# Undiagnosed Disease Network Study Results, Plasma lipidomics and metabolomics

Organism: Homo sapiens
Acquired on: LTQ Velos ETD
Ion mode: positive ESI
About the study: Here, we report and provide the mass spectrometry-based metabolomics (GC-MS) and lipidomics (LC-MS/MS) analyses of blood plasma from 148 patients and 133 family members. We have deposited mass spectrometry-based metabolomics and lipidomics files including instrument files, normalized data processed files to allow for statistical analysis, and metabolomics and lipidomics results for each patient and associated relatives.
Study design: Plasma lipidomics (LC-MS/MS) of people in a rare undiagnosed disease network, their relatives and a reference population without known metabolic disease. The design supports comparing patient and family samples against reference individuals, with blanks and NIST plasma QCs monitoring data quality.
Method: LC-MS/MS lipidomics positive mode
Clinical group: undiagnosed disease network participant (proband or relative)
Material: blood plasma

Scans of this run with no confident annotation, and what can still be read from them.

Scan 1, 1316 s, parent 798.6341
STRONG [above 15% of base peak]	184.001 [C3H7NO6P+]
WEAK [below 15%]	789.261 / 780.553 / 779.605 / 768.526 / 755.449 / 739.505 / 738.499 / 737.471 / 657.550 / 656.575 / 536.411 / 184.933
Assignment: Probably PC 38:1, C46H90NO8P, as [M+H-H2O]+. Estimated probability 0.73.

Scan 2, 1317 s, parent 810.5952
STRONG [above 15% of base peak]	751.524 [C41H77NaO8P+ loss of C3H9N] / 627.532 [C39H72NaO4+] / 605.551 [C39H73O4+] / 184.073 / 146.982 [C2H5NaO4P+]
WEAK [below 15%]	810.599 [C44H86NNaO8P+ (precursor)] / 752.532 / 750.569 / 628.538 / 626.575 / 625.576 / 606.553 / 506.361 / 504.347 / 469.269 / 467.254 [C23H41NaO6P+] / 267.268 / 265.253 / 125.000 / 109.101 / 97.101 / 95.085
Assignment: Ion formula C44H86NNaO8P+; adduct and structure open. This scan alone may not settle the call. Estimated probability 0.92.

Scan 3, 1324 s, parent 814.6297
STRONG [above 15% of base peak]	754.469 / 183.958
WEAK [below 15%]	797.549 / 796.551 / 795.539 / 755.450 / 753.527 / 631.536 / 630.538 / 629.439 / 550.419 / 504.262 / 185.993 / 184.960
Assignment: Ion formula probably C46H89NO8P+. This scan alone may not settle the call. Much of the strong signal is not assigned to this ion.

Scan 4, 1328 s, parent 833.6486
STRONG [above 15% of base peak]	774.578 [C44H82NNaO6P+ loss of C3H9N] / 650.585
WEAK [below 15%]	833.651 [C47H91N2NaO6P+ (precursor)] / 628.603 / 610.593 / 146.982 [C2H5NaO4P+]
Assignment: Probably SM 42:3;O2, C47H91N2O6P, as [M+Na]+. Estimated probability 0.82.

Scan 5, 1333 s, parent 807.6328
STRONG [above 15% of base peak]	748.562 [C42H80NNaO6P+ loss of C3H9N] / 624.569 [C40H75NNaO2+]
WEAK [below 15%]	807.635 [C45H89N2NaO6P+ (precursor)] / 602.588 / 584.577 / 146.982 [C2H5NaO4P+]
Assignment: A weak lead: SM 40:2;O2, C45H89N2O6P, [M+Na]+. Estimated probability 0.51.

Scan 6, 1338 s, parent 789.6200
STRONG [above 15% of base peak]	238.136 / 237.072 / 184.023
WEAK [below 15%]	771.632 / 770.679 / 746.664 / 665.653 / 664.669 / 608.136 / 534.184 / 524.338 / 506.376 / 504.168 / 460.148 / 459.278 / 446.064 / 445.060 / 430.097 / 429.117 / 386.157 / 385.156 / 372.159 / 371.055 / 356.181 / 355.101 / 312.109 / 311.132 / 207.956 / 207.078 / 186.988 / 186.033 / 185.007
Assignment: Ion formula probably C44H87NO8P+. The selected precursor is its M+1 isotope peak.

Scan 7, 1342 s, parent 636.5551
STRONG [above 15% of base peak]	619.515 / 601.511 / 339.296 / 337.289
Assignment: Ion formula probably C39H74NO5+.

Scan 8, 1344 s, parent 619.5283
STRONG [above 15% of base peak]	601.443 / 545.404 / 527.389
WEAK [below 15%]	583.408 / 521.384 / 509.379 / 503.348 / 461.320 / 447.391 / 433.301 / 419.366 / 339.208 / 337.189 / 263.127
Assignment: Ion formula C39H71O5+; adduct and structure open. This scan alone may not settle the call. Much of the strong signal is not assigned to this ion.

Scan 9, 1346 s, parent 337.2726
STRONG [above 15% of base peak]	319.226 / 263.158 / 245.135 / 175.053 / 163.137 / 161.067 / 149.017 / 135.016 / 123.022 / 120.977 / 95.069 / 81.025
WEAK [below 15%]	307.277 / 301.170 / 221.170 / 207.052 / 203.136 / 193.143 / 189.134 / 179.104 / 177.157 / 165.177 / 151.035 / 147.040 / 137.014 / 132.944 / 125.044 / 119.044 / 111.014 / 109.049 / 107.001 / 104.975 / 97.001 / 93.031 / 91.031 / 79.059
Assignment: Ion formula C21H37O3+; adduct and structure open. This scan alone may not settle the call. Much of the strong signal is not assigned to this ion.

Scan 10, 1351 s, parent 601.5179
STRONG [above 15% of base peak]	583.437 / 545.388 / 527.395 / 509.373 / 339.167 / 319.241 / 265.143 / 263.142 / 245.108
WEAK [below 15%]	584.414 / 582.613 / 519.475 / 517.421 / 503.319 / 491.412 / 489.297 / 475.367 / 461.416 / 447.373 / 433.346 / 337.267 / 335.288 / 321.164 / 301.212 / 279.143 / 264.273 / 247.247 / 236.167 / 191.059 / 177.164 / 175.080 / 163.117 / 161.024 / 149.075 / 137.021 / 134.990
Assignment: Ion formula probably C39H69O4+. Much of the strong signal is not assigned to this ion.

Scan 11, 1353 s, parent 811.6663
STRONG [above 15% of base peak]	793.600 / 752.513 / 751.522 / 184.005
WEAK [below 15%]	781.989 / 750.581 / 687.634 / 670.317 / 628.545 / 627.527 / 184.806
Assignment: Ion formula probably C47H92N2O6P+. This scan alone may not settle the call.

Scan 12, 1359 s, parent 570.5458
STRONG [above 15% of base peak]	570.548 [C35H72NO4+ (precursor)] / 225.221 [C15H29O+] / 95.085 [C7H11+]
WEAK [below 15%]	299.259 [C18H35O3+] / 272.297 / 271.291 / 254.286 / 207.211 [C15H27+] / 172.208 / 163.148 [C12H19+] / 158.192 / 153.127 [C10H17O+] / 151.148 [C11H19+] / 149.133 [C11H17+] / 139.112 [C9H15O+] / 137.133 [C10H17+] / 136.124 / 135.117 [C10H15+] / 125.133 [C9H17+] / 125.097 / 123.117 [C9H15+] / 122.108 / 121.101 [C9H13+] / 118.161 / 117.155 / 114.132 / 111.117 [C8H15+] / 111.080 [C7H11O+] / 110.108 / 109.101 [C8H13+] / 107.085 [C8H11+] / 103.139 / 99.081 / 97.101 [C7H13+] / 96.092 / 93.070 [C7H9+]
Assignment: Ion formula probably C35H72NO4+. This scan alone may not settle the call. Estimated probability 0.72.

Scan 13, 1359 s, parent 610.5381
STRONG [above 15% of base peak]	368.255 [C21H36O5+•] / 354.981 / 346.324 / 321.209 / 312.218 [C17H30NO4+]
WEAK [below 15%]	593.504 / 592.464 / 575.335 / 552.274 / 369.368 / 367.417 / 356.028 / 347.314 / 337.299 / 313.336 / 311.275 / 299.158 / 283.234 / 265.183
Assignment: Ion formula probably C37H72NO5+. This scan alone may not settle the call. Estimated probability 0.72.

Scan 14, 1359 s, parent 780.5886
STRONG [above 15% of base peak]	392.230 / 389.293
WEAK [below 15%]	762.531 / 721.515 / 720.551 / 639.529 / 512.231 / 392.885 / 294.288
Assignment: Ion formula probably C45H83NO7P+. This scan alone may not settle the call.

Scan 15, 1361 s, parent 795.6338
STRONG [above 15% of base peak]	736.561 [C41H80NNaO6P+ loss of C3H9N] / 612.569
WEAK [below 15%]	795.635 [C44H89N2NaO6P+ (precursor)] / 590.588 / 572.577 / 146.982 [C2H5NaO4P+]
Assignment: C44H89N2NaO6P+; most likely C44H89N2O6P as [M+Na]+. No structure assigned. Class: Sphingolipids. Estimated probability 0.76.

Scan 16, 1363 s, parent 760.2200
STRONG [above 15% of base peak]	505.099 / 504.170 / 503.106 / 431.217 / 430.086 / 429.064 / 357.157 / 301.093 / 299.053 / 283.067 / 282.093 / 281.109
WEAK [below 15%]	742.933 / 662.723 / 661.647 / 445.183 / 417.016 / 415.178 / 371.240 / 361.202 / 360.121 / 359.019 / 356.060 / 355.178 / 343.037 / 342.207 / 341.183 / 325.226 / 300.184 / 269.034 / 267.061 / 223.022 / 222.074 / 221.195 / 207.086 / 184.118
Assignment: Reads as siloxane background ion. This scan alone may not settle the call. Estimated probability 0.92.
